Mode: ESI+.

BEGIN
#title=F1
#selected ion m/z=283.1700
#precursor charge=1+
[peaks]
57.070|7 C4H9+
69.070|6 C5H9+
71.086|5 C5H11+
73.029|13 C3H5O2+
83.086|6 C6H11+
85.101|3
87.044|7 C4H7O2+
89.060|100
97.101|5 C7H13+
109.101|3
121.101|4
133.086|42
135.117|4
177.112|5
239.149|13
242.284|10
247.242|3
283.174|3
END
Tentative composition C19H23O2+. May be an in-source fragment. RT = 4.8 min

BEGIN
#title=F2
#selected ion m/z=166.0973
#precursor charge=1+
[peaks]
59.061|3
83.061|9 C4H7N2+ (C4H5NO lost)
84.044|3
84.960|75
87.044|9
102.970|18
107.060|6 C6H7N2+ (C2H5NO lost)
115.964|2
120.981|8
124.087|100 C6H10N3+ (C2H2O lost)
125.071|10 C6H9N2O+ (C2H3N lost)
125.082|9
125.090|3
125.986|3
131.070|2
142.966|5
143.997|5
148.087|11 C8H10N3+ (H2O lost)
149.071|4 C8H9N2O+ (NH3 lost)
166.097|43 precursor
END
Tentative composition C8H12N3O+. RT = 4.8 min.
Candidates for C8H11N3O [M+H]+, with the chance of each: N-(4,6-dimethylpyrimidin-2-yl)acetamide, CC(=O)Nc1nc(C)cc(C)n1: 0.04 | 1-(4,6-dimethyl-1,3,5-triazin-2-yl)propan-2-one, CC(=O)Cc1nc(C)nc(C)n1: 0.03 | N-(2,6-dimethylpyrimidin-4-yl)acetamide, CC(=O)Nc1cc(C)nc(C)n1 (in silico): 0.03 | not listed: 0.90

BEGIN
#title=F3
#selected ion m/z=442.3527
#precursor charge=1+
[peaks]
55.055|4
57.070|14 C4H9+
67.054|4
71.086|10 C5H11+
73.029|63 C3H5O2+
73.065|5 C4H9O+
80.054|6
80.948|12
81.070|4
85.101|5 C6H13+
87.044|6 C4H7O2+
89.060|100
90.063|3
95.085|6 C7H11+
109.101|4
121.101|3
133.086|48
135.080|4 C9H11O+
155.099|4
177.112|13
361.274|30 C23H37O3+ (C2H11NO2 lost)
379.284|13 C23H39O4+ (C2H9NO lost)
END
Likely formula C25H44O5 ([M+NH4]+, ion C25H48NO5+). RT = 4.8 min

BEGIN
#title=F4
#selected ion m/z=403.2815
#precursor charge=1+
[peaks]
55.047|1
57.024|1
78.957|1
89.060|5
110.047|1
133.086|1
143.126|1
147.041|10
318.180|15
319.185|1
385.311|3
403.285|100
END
Tentative composition C25H39O4+. This scan alone may not settle the call. RT = 4.8 min

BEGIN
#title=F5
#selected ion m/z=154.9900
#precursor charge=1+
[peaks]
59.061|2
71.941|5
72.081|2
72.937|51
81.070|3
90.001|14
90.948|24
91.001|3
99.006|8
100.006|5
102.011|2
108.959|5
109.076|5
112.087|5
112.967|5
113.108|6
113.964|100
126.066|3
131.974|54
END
Reads as iron adduct ion (FeC4H7N2O+). RT = 4.8 min

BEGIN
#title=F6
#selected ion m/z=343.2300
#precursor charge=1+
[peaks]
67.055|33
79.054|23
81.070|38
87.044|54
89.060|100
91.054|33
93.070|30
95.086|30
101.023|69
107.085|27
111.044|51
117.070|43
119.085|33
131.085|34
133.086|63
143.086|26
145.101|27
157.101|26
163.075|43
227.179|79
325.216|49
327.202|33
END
Low-mass fragments fit 143.086 C11H11+, 133.086 C6H13O3+, 131.085 C10H11+, 119.085 C9H11+, 117.070 C9H9+, 111.044 C6H7O2+, 107.085 C8H11+, 101.023 C4H5O3+, 95.086 C7H11+, 93.070 C7H9+, 91.054 C7H7+, 89.060 C4H9O2+, 87.044 C4H7O2+, 81.070 C6H9+, 79.054 C6H7+, 67.055 C5H7+. Commonly read as 133.086 (polyethylene glycol unit), 91.054 (benzyl or tropylium), 89.060 (polyethylene glycol unit), though other structures fit. No formula scored well. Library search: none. RT = 4.8 min

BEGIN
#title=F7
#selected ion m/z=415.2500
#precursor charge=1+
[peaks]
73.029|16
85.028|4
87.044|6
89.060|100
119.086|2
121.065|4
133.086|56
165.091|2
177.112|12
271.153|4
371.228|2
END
Low-mass fragments fit 133.086 C6H13O3+, 89.060 C4H9O2+, 87.044 C4H7O2+, 73.029 C3H5O2+. Commonly read as 133.086 (polyethylene glycol unit), 89.060 (polyethylene glycol unit), though other structures fit. Ranked ion formulas (unconfirmed): C22H39O5S+ (87% of fragment height). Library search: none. RT = 4.8 min

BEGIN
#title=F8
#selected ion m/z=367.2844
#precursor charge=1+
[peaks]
57.070|12 C4H9+
67.055|7 C5H7+
69.070|10 C5H9+
71.086|12 C5H11+
80.948|40
81.070|12 C6H9+
95.085|20 C7H11+
99.080|10 C6H11O+
107.086|9 C8H11+
109.065|7 C7H9O+
109.101|8 C8H13+
121.101|9 C9H13+
123.081|12 C8H11O+
133.064|7 C9H9O+
179.143|27 C12H19O+
263.200|11 C17H27O2+
291.196|10
293.210|30 C18H29O3+ (C4H10O lost)
303.268|23 C21H35O+ (CH2O2 + H2O lost)
331.262|41 C22H35O2+ (2 H2O lost)
349.274|100 C22H37O3+ (H2O lost)
350.275|7
END
Likely formula C22H38O4 ([M+H]+, ion C22H39O4+). RT = 4.8 min

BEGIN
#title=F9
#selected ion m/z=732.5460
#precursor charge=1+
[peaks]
57.070|25 C4H9+
71.086|22 C5H11+
73.065|10 C4H9O+
85.101|17 C6H13+
87.044|11 C4H7O2+
89.060|100 C4H9O2+
97.101|3
99.117|3
107.070|3
111.117|3
113.132|2
117.091|9 C6H13O2+
131.070|3
133.086|49 C6H13O3+
177.112|14 C8H17O4+
221.139|3
257.247|6 C16H33O2+
301.274|3
447.348|4
END
[M+NH4]+ of C36H74O13; a weak lead is CCCCCCCCCCCCOCCOCCOCCOCCOCCOCCOCCOCCOCCOCCOCCOCCO or something close to it. RT = 4.8 min.
Candidates for C36H74O13 [M+NH4]+, with the chance of each: CCCCCCCCCCCCOCCOCCOCCOCCOCCOCCOCCOCCOCCOCCOCCOCCO: 0.53 | not listed: 0.47

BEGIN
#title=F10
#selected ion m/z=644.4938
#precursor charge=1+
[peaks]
57.070|26 C4H9+
69.070|2
71.086|24 C5H11+
73.065|9 C4H9O+
83.086|2
85.101|17 C6H13+
87.044|7 C4H7O2+
89.060|100 C4H9O2+
97.101|4 C7H13+
99.117|3
107.070|2
111.117|3
117.091|8 C6H13O2+
131.070|3
133.086|49 C6H13O3+
177.112|15 C8H17O4+
221.138|2
257.247|5 C16H33O2+
301.273|3
447.347|3
END
[M+NH4]+ of C32H66O11; a weak lead is CCCCCCCCCCCCOCCOCCOCCOCCOCCOCCOCCOCCOCCOCCO or something close to it. Likely class: Organooxygen compounds. RT = 4.9 min.
Candidates for C32H66O11 [M+NH4]+, with the chance of each: CCCCCCCCCCCCOCCOCCOCCOCCOCCOCCOCCOCCOCCOCCO: 0.54 | not listed: 0.46

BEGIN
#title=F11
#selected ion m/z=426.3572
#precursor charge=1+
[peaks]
57.070|5 C4H9+
62.982|7
69.070|6 C5H9+
71.086|12 C5H11+
73.029|13 C3H5O2+
80.948|20
89.060|42
93.070|4
95.086|7 C7H11+
107.086|5 C8H11+
121.101|4 C9H13+
133.086|28
133.101|5 C10H13+
144.066|20
239.150|4
240.153|4
303.267|7
331.263|73 C22H35O2+ (C3H13NO2 lost)
332.266|5
351.227|14
363.289|28 C23H39O3+ (C2H9NO lost)
369.238|100
END
Ion formula C25H48NO4+; adduct and structure open. This scan alone may not settle the call. RT = 4.9 min

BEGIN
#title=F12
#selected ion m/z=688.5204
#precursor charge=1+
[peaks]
57.070|17 C4H9+
62.068|3
65.009|3
71.086|24 C5H11+
73.065|5 C4H9O+
85.101|17 C6H13+
87.044|5 C4H7O2+
89.060|100 C4H9O2+
117.091|4 C6H13O2+
133.086|48 C6H13O3+
141.898|3
142.821|3
177.112|16 C8H17O4+
257.247|5 C16H33O2+
295.021|4
341.208|4
351.096|3
512.710|4
575.071|4
END
[M+NH4]+ of C34H70O12; a weak lead is CCCCCCCCCCCCOCCOCCOCCOCCOCCOCCOCCOCCOCCOCCOCCO or something close to it. Likely class: Organooxygen compounds. RT = 4.9 min.
Candidates for C34H70O12 [M+NH4]+, with the chance of each: CCCCCCCCCCCCOCCOCCOCCOCCOCCOCCOCCOCCOCCOCCOCCO: 0.56 | not listed: 0.44

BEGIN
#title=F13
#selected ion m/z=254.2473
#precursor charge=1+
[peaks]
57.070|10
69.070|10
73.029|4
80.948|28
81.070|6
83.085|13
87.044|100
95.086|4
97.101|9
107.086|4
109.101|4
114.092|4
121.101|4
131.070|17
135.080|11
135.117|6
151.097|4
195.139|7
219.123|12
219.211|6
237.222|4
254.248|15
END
Ion formula C16H32NO+; adduct and structure open. Much of the strong signal is not assigned to this ion. RT = 4.9 min

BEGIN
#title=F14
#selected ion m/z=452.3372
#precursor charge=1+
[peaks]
57.070|10 C4H9+
69.045|15
69.070|6 C5H9+
71.086|7 C5H11+
80.948|34
82.945|15
83.085|4 C6H11+
85.101|6 C6H13+
89.060|43
133.085|9
163.134|5
178.158|5
210.113|17 C11H16NO3+
452.336|100 precursor
END
Tentative composition C26H46NO5+. RT = 4.9 min

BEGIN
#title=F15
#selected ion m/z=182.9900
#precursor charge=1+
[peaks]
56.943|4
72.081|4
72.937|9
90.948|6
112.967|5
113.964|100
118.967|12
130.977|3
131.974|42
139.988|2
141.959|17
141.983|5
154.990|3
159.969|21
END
Likely inorganic or metal-containing ion. RT = 4.9 min

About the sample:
Source given for the study: environmental samples
Acquired on: Q Exactive
Study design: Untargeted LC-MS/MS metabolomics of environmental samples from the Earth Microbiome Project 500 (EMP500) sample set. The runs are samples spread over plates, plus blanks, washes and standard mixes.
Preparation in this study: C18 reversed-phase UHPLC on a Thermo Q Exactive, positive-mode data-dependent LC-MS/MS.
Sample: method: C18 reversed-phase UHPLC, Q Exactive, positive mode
Project: EMP 500 Metabolomics
